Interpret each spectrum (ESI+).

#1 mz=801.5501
219.174: 9999 C15H23O+, 801.551: 7304 C48H73N4O6+ precursor, 784.525: 2027 C48H70N3O6+ loss of NH3
-> Tentatively Irganox 3114, CC(C)(C)c1cc(Cn2c(=O)n(Cc3cc(C(C)(C)C)c(O)c(C(C)(C)C)c3)c(=O)n(Cc3cc(C(C)(C)C)c(O)c(C(C)(C)C)c3)c2=O)cc(C(C)(C)C)c1O (C48H69N3O6, [M+NH4]+). Likely class: Benzene and substituted derivatives. Retention time: 332 s.
Ranked candidates for C48H69N3O6 [M+NH4]+: 0.65 Irganox 3114, CC(C)(C)c1cc(Cn2c(=O)n(Cc3cc(C(C)(C)C)c(O)c(C(C)(C)C)c3)c(=O)n(Cc3cc(C(C)(C)C)c(O)c(C(C)(C)C)c3)c2=O)cc(C(C)(C)C)c1O; 0.35 something else

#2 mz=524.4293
159.080: 9999 C11H11O+, 160.089: 5482 C11H12O+•, 489.391: 5459, 311.259: 3248 C19H35O3+, 215.085: 2516, 107.051: 2449, 131.086: 2007 C10H11+, 131.050: 1706 C9H7O+, 145.070: 1689, 253.174: 1675, 159.019: 1658, 337.270: 1610, 160.020: 1331, 524.423: 1205, 108.053: 1185, 216.086: 1031, 507.422: 790, 95.085: 684 C7H11+, 142.073: 627, 216.099: 516, 132.088: 504, 79.052: 468
-> Ion C31H58NO5+, likely [M+NH4]+ of C31H54O5; structure open. Likely class: Glycerolipids. This scan alone may not settle the call. Retention time: 313 s.

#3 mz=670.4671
653.438: 9999 C40H61O7+ loss of NH3, 670.468: 4658 C40H64NO7+ precursor, 119.086: 1940 C9H11+, 533.380: 711, 519.366: 695 C31H51O6+
-> Ion C40H64NO7+, likely [M+NH4]+ of C40H60O7; structure open. Retention time: 322 s.
Ranked candidates for C40H60O7 [M+NH4]+: 0.30 CCCCCCCCCCCCCCCCCC(=O)OCC(O)C1OC(c2ccc(C)cc2)OC2COC(c3ccc(C)cc3)OC21; 0.03 CCCCCCCCCCCCCCCCCC(=O)OCC(O)C1OC(c2ccc(C)c(C)c2)OC2COC(c3ccccc3)OC21 (in silico); 0.03 CCCCCCCCCCCCCCCC(=O)OCC(O)C1OC(c2ccc(CC)cc2)OC2COC(c3ccc(CC)cc3)OC21 (in silico); 0.64 something else

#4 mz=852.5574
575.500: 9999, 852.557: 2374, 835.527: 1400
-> Ion formula C43H83NO13P+; adduct and structure open. This scan alone may not settle the call. Retention time: 320 s.

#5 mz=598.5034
563.467: 9999 C35H63O5+ loss of H2O + NH3, 311.258: 3415 C19H35O3+, 327.242: 1326, 313.267: 1037, 580.416: 706, 581.475: 694 C35H65O6+ loss of NH3, 235.205: 562 C16H27O+, 339.287: 405
-> Ion C35H68NO6+, likely [M+NH4]+ of C35H64O6; structure open. Likely class: Glycerolipids. Retention time: 324 s.

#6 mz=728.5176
728.519: 9999 C38H76NNaO8P+ precursor, 669.445: 1554 C35H67NaO8P+ loss of C3H9N, 545.453: 1022 C33H62NaO4+, 523.471: 511, 146.982: 241 C2H5NaO4P+, 184.072: 63
-> Ion C38H76NNaO8P+, likely [M+Na]+ of C38H76NO8P; structure open. Retention time: 352 s.

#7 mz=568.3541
551.326: 9999 C34H48O4P+ loss of NH3, 439.202: 5898 C26H32O4P+, 495.264: 3393 C30H40O4P+ loss of C4H11N, 383.137: 2163, 568.354: 1135 C34H51NO4P+ precursor, 327.081: 1023
-> Ion C34H51NO4P+, likely [M+NH4]+ of C34H47O4P; structure open. Retention time: 334 s.
Ranked candidates for C34H47O4P [M+NH4]+: 0.22 bis(2,4-ditert-butylphenyl) phenyl phosphate, CC(C)(C)c1ccc(OP(=O)(Oc2ccccc2)Oc2ccc(C(C)(C)C)cc2C(C)(C)C)c(C(C)(C)C)c1; 0.12 CC(C)(C)c1ccc(OP(=O)(Oc2ccc(C(C)(C)C)cc2)Oc2ccc(C(C)(C)C)cc2C(C)(C)C)cc1 (in silico); 0.66 something else

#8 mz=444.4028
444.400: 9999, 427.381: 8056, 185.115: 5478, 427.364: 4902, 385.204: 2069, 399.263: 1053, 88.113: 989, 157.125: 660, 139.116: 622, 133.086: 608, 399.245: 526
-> Low-mass fragments fit 133.086 C6H13O3+, 88.113 C5H14N+. Retention time: 326 s.

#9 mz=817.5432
817.549: 9999 C48H73N4O7+ precursor, 219.173: 7441 C13H21N3+•, 564.341: 6601 C33H46N3O5+, 782.509: 3137 C48H68N3O6+ loss of H2O + NH3, 688.396: 2551 C40H54N3O7+, 346.175: 1767 C18H24N3O4+, 632.333: 1703 C36H46N3O7+, 217.157: 1659 C13H19N3+•, 744.455: 921 C44H62N3O7+ loss of C4H11N, 260.164: 672, 744.477: 628
-> Ion C48H73N4O7+, likely [M+NH4]+ of C48H69N3O7; structure open. Likely class: Benzene and substituted derivatives. Retention time: 312 s.
Ranked candidates for C48H69N3O7 [M+NH4]+: 0.12 CC(C)(C)c1cc(Cn2c(=O)n(Cc3cc(C(C)(C)C)c(O)c(C(C)(C)C)c3)c(=O)n(C(O)c3cc(C(C)(C)C)c(O)c(C(C)(C)C)c3)c2=O)cc(C(C)(C)C)c1O (in silico); 0.04 CC(C)(C)c1cc(Cn2c(=O)n(Cc3cc(C(C)(C)C)c(O)c(C(C)(C)C)c3)c(=O)n(Cc3cc(C(C)(C)C)c(O)c(C(C)(C)CO)c3)c2=O)cc(C(C)(C)C)c1O (in silico); 0.84 something else

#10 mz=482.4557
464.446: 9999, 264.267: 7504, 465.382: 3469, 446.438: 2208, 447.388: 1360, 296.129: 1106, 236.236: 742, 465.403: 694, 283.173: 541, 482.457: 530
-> A weak lead: Cer 30:1;O2, C30H59NO3, [M+H]+. Retention time: 326 s.

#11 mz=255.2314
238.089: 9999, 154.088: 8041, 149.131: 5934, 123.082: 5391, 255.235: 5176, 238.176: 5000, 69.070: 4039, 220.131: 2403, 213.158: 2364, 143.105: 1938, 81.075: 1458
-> Ion formula C16H31O2+; adduct and structure open. This scan alone may not settle the call. Retention time: 310 s.

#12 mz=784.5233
219.174: 9999 C15H23O+, 784.531: 5600 C48H70N3O6+ precursor, 599.511: 3994, 313.279: 584, 591.503: 428
-> Best ion formula, uncertain: C48H70N3O6+. Retention time: 336 s.
Ranked candidates for C48H69N3O6 [M+H]+: 0.30 Irganox 3114, CC(C)(C)c1cc(Cn2c(=O)n(Cc3cc(C(C)(C)C)c(O)c(C(C)(C)C)c3)c(=O)n(Cc3cc(C(C)(C)C)c(O)c(C(C)(C)C)c3)c2=O)cc(C(C)(C)C)c1O; 0.70 something else

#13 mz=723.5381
723.541: 9999 C39H77N2NaO6P+ precursor, 664.466: 2888 C36H68NNaO6P+ loss of C3H9N, 540.474: 2102 C34H63NNaO2+
-> A weak lead: SM 34:2;O2, C39H77N2O6P, [M+Na]+. Retention time: 312 s.

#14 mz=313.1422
149.023: 9999 C8H5O3+, 91.053: 8471 C7H7+, 205.086: 4565 C12H13O3+, 296.232: 2134, 65.043: 500
-> Likely Benzyl butyl phthalate, CCCCOC(=O)c1ccccc1C(=O)OCc1ccccc1 or a close isomer (C19H20O4, [M+H]+). Retention time: 311 s.
Ranked candidates for C19H20O4 [M+H]+: 0.45 Benzyl butyl phthalate, CCCCOC(=O)c1ccccc1C(=O)OCc1ccccc1; 0.55 something else

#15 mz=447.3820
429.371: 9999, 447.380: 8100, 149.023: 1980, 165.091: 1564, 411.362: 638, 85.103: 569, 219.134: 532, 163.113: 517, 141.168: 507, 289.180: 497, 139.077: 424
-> Neutral losses: H2O to 429.371. Formula candidates: C29H51O3+ (score 0.95, explains 48%). Top candidate: [M+H]+ of C29H50O3. Assuming C29H51O3+: main product ions: 429.371 C29H49O2+, 411.362 C29H47O+, 165.091 C10H13O2+, 163.113 C11H15O+. Retention time: 326 s.

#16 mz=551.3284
439.205: 9999 C26H32O4P+, 551.329: 9862 C34H48O4P+ precursor, 495.268: 6410 C30H40O4P+ loss of C4H8, 383.140: 4821 C22H24O4P+, 327.079: 3471 C18H16O4P+
-> Tentatively bis(2,4-ditert-butylphenyl) phenyl phosphate, CC(C)(C)c1ccc(OP(=O)(Oc2ccccc2)Oc2ccc(C(C)(C)C)cc2C(C)(C)C)c(C(C)(C)C)c1 (C34H47O4P, [M+H]+). Likely class: Organic phosphoric acids and derivatives. Retention time: 333 s.
Ranked candidates for C34H47O4P [M+H]+: 0.55 bis(2,4-ditert-butylphenyl) phenyl phosphate, CC(C)(C)c1ccc(OP(=O)(Oc2ccccc2)Oc2ccc(C(C)(C)C)cc2C(C)(C)C)c(C(C)(C)C)c1; 0.45 something else

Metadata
Organism: Homo sapiens
Method: positive ion mode
Material: white adipose tissue
Treatment: vehicle control (untreated)
Data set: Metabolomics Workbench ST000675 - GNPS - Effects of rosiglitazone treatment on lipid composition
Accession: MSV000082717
